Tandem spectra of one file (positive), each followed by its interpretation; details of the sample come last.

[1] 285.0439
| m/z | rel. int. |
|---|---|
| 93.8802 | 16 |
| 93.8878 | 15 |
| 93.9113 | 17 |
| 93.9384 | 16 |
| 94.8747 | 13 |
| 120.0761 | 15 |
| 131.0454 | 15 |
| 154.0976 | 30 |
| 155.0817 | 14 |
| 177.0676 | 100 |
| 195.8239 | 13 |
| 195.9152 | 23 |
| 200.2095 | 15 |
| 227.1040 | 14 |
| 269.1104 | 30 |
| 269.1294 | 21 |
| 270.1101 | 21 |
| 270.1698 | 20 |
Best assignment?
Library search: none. Formula: undetermined. tR 1.3 min.

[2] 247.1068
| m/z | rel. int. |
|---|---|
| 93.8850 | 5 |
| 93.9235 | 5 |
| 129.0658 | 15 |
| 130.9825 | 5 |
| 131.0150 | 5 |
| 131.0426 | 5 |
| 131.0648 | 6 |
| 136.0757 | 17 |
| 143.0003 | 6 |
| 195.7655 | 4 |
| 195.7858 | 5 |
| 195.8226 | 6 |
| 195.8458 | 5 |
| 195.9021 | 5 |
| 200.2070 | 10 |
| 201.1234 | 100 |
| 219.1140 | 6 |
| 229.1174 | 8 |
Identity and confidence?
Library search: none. Formula: undetermined. tR 2.8 min.

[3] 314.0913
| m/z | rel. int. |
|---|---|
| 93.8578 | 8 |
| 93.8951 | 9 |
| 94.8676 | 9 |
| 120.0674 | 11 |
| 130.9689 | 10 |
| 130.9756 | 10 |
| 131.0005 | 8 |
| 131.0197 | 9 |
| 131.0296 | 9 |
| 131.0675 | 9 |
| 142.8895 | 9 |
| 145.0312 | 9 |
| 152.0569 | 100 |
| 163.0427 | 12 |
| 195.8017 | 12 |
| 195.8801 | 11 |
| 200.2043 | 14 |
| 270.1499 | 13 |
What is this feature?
Ion formula probably C11H16N5O4S+. Confidence 0.58. tR 3.4 min.
Structure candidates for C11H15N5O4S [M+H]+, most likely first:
CSCC1OC(n2c(=O)[nH]c3c(N)ncnc32)C(O)C1O, p=20%
CSCC1OC(n2cnc3c(=O)[nH]c(N)nc32)C(O)C1O, p=12%
CC1(n2cnc3c(=O)[nH]c(N)nc32)OC(CO)C(O)C1S, p=4%
other, p=64%
Annotated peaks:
120.0674 C7H8N2+•
145.0312 C6H9O2S+
152.0569 C5H6N5O+
163.0427 C6H11O3S+

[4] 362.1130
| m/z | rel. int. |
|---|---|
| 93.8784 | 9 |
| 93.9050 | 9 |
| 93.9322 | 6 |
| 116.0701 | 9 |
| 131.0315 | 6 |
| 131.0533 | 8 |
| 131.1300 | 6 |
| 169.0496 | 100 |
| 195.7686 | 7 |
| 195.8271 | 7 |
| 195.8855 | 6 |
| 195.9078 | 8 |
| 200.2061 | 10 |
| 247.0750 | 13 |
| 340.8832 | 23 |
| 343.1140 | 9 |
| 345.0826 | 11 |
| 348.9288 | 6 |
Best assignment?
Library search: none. Tentative formulas, best first: C20H16N3O4+ (score 0.42, explains 26%). tR 4.0 min.

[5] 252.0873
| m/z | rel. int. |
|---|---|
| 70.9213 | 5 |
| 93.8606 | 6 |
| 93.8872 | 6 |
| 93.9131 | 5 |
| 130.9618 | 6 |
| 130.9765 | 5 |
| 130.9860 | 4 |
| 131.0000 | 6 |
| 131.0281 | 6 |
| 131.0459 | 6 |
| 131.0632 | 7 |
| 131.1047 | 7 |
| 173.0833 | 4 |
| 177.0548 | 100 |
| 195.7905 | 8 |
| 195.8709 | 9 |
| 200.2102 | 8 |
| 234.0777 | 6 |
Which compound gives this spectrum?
Ion formula probably C12H14NO5+. This scan alone may not settle the call. Confidence 0.50. tR 5.3 min.
Annotated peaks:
177.0548 C10H9O3+

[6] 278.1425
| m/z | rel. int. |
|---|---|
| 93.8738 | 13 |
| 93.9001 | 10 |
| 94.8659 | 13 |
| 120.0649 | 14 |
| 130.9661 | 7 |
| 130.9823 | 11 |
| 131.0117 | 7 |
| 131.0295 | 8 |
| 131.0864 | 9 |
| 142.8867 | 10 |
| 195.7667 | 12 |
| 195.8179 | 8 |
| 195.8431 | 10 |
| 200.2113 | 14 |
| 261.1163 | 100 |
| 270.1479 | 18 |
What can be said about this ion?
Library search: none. Formula: undetermined. Mass differences fit NH3 to 261.1163. tR 5.3 min.

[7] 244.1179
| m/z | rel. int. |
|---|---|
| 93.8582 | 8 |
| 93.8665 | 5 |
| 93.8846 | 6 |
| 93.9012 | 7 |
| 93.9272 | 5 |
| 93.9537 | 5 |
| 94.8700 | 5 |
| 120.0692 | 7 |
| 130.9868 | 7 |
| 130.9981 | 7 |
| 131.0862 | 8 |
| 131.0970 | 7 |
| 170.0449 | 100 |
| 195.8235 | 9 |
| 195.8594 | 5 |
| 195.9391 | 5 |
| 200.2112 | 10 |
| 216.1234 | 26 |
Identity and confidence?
Ion formula probably C11H18NO5+. Confidence 0.64. tR 5.3 min.
Annotated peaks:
130.9981 C4H3O5+
131.0862 C10H11+
170.0449 C7H8NO4+
216.1234 C10H18NO4+

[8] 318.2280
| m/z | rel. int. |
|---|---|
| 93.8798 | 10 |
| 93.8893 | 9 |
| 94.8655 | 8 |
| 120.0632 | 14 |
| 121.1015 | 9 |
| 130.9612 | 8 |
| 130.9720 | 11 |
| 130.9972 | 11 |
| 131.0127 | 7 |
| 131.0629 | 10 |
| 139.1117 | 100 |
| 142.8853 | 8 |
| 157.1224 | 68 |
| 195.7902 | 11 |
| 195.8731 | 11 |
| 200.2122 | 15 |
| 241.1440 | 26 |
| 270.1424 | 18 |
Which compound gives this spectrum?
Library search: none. Tentative formulas, best first: C16H32NO5+ (score 0.21, explains 35%). tR 5.5 min.

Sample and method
Sample origin: Homo sapiens
Acquired on: LTQ Orbitrap
Run details: material: urine; treatment: bilberry (Vaccinium myrtillus) supplement; method: positive ionization, DDA, LTQ Orbitrap; time: 360 min
Project: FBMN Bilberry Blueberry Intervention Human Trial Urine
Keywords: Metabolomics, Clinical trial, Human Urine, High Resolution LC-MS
